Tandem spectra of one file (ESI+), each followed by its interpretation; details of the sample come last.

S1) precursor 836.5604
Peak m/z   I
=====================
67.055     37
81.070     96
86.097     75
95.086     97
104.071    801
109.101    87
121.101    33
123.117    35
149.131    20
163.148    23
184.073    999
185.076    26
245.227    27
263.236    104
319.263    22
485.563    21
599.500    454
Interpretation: Small ions: 109.101 C8H13+, 104.071 C4H10NO2+, 95.086 C7H11+, 86.097 C5H12N+, 81.070 C6H9+. No confident formula. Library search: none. It comes off at 1401 s.

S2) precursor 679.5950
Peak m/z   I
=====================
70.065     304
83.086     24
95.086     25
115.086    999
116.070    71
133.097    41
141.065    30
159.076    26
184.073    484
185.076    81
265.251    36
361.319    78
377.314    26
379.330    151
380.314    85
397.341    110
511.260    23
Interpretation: Small ions: 116.070 C5H10NO2+, 115.086 C5H11N2O+, 70.065 C4H8N+. No confident formula. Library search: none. It comes off at 1405 s.

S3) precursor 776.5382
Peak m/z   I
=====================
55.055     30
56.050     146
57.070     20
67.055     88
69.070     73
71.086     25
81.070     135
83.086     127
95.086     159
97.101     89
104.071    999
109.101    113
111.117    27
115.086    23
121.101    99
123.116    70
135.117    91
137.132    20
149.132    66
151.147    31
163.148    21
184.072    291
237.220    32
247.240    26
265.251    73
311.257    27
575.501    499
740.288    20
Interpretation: Small ions: 149.132 C11H17+, 135.117 C10H15+, 123.116 C9H15+, 121.101 C9H13+, 109.101 C8H13+, 104.071 C4H10NO2+, 97.101 C7H13+, 95.086 C7H11+, 83.086 C6H11+, 81.070 C6H9+, 69.070 C5H9+, 67.055 C5H7+. No confident formula. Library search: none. It comes off at 1412 s.

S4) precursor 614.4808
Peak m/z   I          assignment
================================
57.070     298        C4H9+
67.892     33
71.086     307        C5H11+
73.065     53         C4H9O+
74.097     71
76.996     31
82.027     54
83.086     52         C6H11+
85.101     167        C6H13+
87.044     34
89.060     999        C4H9O2+
95.086     43         C7H11+
97.101     36
104.962    60
119.929    29
120.850    31
126.021    136
133.085    493        C6H13O3+
177.112    131        C8H17O4+
184.074    49
206.901    29
262.214    39
280.223    340
339.194    158
356.221    355
374.230    232
398.233    210
410.382    36
516.472    179
534.352    35
578.421    48
596.427    157
Interpretation: Tentatively CCCCCCCCCCCCCOCCOCCOCCOCCOCCOCCOCCOCCOCCO or a related isomer (C31H64O10, [M+NH4]+). A better scan would help confirm this. It comes off at 1416 s.
Ranked candidates for C31H64O10 [M+NH4]+: 0.35 CCCCCCCCCCCCCOCCOCCOCCOCCOCCOCCOCCOCCOCCO | 0.65 not listed

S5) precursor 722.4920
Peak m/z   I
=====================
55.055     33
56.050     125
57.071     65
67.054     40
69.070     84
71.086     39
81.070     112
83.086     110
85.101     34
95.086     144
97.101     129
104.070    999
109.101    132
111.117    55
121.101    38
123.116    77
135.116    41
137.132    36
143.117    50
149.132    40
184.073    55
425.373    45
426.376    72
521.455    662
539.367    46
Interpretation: Small ions: 143.117 C7H15N2O+, 123.116 C9H15+, 111.117 C8H15+, 109.101 C8H13+, 104.070 C4H10NO2+, 97.101 C7H13+, 95.086 C7H11+, 83.086 C6H11+, 81.070 C6H9+, 69.070 C5H9+, 56.050 C3H6N+. No confident formula. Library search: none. It comes off at 1417 s.

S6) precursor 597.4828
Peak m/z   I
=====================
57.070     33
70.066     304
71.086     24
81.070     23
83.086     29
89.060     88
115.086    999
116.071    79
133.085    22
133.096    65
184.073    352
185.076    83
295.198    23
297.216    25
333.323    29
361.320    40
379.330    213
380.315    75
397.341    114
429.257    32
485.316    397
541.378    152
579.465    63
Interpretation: Small ions: 133.096 C5H13N2O2+, 116.071 C5H10NO2+, 115.086 C5H11N2O+, 89.060 C4H9O2+, 70.066 C4H8N+. No confident formula. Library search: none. It comes off at 1419 s.

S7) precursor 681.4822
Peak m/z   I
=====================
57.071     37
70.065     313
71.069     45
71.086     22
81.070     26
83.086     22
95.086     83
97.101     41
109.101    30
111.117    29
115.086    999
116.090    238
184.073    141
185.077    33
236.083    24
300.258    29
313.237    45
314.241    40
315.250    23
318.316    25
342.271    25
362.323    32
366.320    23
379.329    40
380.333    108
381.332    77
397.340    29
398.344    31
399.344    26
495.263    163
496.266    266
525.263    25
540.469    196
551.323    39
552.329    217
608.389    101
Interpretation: Small ions: 115.086 C5H11N2O+, 95.086 C7H11+, 70.065 C4H8N+. No confident formula. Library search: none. It comes off at 1437 s.

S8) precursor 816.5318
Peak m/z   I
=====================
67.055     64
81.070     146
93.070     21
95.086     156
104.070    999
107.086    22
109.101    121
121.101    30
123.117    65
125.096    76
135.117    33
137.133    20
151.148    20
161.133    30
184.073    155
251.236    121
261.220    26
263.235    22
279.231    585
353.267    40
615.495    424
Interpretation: Small ions: 125.096 C8H13O+, 123.117 C9H15+, 109.101 C8H13+, 104.070 C4H10NO2+, 95.086 C7H11+, 81.070 C6H9+, 67.055 C5H7+. No confident formula. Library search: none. It comes off at 1437 s.

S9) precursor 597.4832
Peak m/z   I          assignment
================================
70.065     266        C4H8N+
83.086     29
115.086    999        C5H11N2O+
116.070    68         C5H10NO2+
133.097    29
159.075    20
184.073    161        C9H12O4+•
185.076    32
265.252    27
295.201    33
297.217    22
361.320    108        C23H41N2O+
379.330    175        C23H43N2O2+
380.317    108
397.340    96
429.255    59
485.317    304
541.376    120
579.470    55         C34H63N2O5+ (H2O lost)
Interpretation: Best ion formula, uncertain: C34H65N2O6+. It comes off at 1441 s.

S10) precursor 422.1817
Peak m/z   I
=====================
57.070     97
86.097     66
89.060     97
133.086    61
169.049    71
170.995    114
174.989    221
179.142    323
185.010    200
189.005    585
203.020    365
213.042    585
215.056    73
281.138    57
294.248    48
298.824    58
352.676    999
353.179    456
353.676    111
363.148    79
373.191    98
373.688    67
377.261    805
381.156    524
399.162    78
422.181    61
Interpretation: Small ions: 169.049 C8H9O4+, 133.086 C6H13O3+, 89.060 C4H9O2+, 86.097 C5H12N+, 57.070 C4H9+. No confident formula. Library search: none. It comes off at 1449 s.

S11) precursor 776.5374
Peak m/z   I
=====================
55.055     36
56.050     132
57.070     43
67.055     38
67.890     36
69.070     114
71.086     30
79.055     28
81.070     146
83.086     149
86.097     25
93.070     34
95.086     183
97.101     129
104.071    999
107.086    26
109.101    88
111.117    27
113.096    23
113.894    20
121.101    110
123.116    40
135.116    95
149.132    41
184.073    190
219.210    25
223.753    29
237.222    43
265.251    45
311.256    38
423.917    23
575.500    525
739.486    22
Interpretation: Small ions: 135.116 C10H15+, 121.101 C9H13+, 109.101 C8H13+, 104.071 C4H10NO2+, 97.101 C7H13+, 95.086 C7H11+, 83.086 C6H11+, 81.070 C6H9+, 69.070 C5H9+. No confident formula. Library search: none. It comes off at 1457 s.

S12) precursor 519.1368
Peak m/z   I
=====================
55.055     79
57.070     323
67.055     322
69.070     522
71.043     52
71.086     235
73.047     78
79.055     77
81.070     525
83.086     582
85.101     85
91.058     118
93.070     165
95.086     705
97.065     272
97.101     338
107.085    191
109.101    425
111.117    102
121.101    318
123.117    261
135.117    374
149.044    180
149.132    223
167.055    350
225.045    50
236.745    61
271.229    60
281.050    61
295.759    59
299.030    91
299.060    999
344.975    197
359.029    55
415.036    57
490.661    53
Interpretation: Likely siloxane background ion. A better scan would help confirm this. It comes off at 1460 s.

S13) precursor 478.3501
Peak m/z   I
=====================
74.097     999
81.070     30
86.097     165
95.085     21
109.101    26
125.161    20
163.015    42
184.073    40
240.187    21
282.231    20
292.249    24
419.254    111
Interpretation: Candidate ion formulas, none certain: C28H48NO5+ 0.76. The first would be C28H47NO5 as [M+H]+. If C28H48NO5+: assigned ions: 86.097 C5H12N+, 74.097 C4H12N+. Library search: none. It comes off at 1461 s.

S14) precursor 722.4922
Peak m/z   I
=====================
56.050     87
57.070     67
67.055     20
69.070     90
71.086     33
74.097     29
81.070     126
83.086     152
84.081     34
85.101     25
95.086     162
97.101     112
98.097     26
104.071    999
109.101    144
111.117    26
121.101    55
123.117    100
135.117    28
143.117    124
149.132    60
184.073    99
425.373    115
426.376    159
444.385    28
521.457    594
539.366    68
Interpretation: Small ions: 149.132 C11H17+, 123.117 C9H15+, 121.101 C9H13+, 109.101 C8H13+, 104.071 C4H10NO2+, 97.101 C7H13+, 95.086 C7H11+, 83.086 C6H11+, 81.070 C6H9+, 69.070 C5H9+, 57.070 C4H9+. No confident formula. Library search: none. It comes off at 1461 s.

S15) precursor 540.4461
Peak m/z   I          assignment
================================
57.070     56         C4H9+
66.883     37
67.055     39
69.070     46         C5H9+
71.086     57         C5H11+
74.097     66
81.070     72         C6H9+
83.086     64         C6H11+
85.101     47         C6H13+
89.060     999
95.086     53         C7H11+
97.101     75         C7H13+
109.101    80         C8H13+
123.117    55         C9H15+
133.086    819
177.111    181
179.068    36
180.913    36
254.786    48
269.174    48         C15H25O4+
271.226    147        C16H31O3+
282.278    44         C18H36NO+
311.258    85
505.388    40
522.513    377
Interpretation: Tentatively CCCCCCCCCCCCCCOCCOCCOCCOCCOCCOCCOCCO or a related isomer (C28H58O8, [M+NH4]+). Class: Organooxygen compounds. It comes off at 1471 s.
Ranked candidates for C28H58O8 [M+NH4]+: 0.53 CCCCCCCCCCCCCCOCCOCCOCCOCCOCCOCCOCCO | 0.47 not listed

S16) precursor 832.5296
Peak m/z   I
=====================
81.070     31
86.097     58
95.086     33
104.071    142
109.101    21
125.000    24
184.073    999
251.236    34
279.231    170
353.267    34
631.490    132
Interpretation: Small ions: 104.071 C4H10NO2+, 86.097 C5H12N+. No confident formula. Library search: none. It comes off at 1475 s.

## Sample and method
Species: Loktanella acticola
Mass spectrometer: Q Exactive Plus
Preparation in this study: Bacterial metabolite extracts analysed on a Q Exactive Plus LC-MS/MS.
Setting: Wadden Sea isolate
Material: bacterial metabolite extract
Project: microbeMASST submission MPI Bremen
